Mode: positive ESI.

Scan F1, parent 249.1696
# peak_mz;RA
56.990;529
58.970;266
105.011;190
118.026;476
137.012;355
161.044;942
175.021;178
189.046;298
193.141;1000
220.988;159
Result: No confident formula. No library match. Eluted at 230 s.

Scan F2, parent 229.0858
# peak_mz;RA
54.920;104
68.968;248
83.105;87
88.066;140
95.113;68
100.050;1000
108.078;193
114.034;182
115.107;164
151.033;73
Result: Mass differences fit C2H8NO4P to 88.066. No confident formula. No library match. Eluted at 225 s.

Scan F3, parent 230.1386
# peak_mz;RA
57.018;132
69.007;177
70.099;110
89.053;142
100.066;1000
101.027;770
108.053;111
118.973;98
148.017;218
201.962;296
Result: Best ion formula, uncertain: C11H20NO4+. Eluted at 229 s.

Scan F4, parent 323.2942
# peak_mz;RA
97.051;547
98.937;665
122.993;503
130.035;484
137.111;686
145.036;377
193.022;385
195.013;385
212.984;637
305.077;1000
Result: No confident formula. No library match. Eluted at 228 s.

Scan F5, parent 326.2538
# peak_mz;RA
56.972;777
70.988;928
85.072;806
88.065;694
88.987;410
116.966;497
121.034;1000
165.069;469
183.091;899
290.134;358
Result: No confident formula. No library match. Eluted at 229 s.

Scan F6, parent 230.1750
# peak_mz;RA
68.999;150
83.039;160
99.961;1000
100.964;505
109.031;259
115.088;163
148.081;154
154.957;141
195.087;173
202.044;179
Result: Best ion formula, uncertain: C12H24NO3+. Some main peaks are unassigned, so the spectrum may be mixed. Eluted at 226 s.

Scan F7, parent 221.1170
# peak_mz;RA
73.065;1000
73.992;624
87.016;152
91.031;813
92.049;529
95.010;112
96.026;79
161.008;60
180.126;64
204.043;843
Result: Best ion formula, uncertain: C13H17O3+. Some main peaks are unassigned, so the spectrum may be mixed. Eluted at 228 s.

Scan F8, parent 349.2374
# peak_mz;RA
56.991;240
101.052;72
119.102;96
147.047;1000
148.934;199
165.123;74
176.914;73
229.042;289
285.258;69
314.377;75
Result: Best ion formula, uncertain: C21H33O4+. Some main peaks are unassigned, so the spectrum may be mixed. Eluted at 230 s.

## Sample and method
Organism: Homo sapiens
Acquired on: Orbitrap Eclipse
This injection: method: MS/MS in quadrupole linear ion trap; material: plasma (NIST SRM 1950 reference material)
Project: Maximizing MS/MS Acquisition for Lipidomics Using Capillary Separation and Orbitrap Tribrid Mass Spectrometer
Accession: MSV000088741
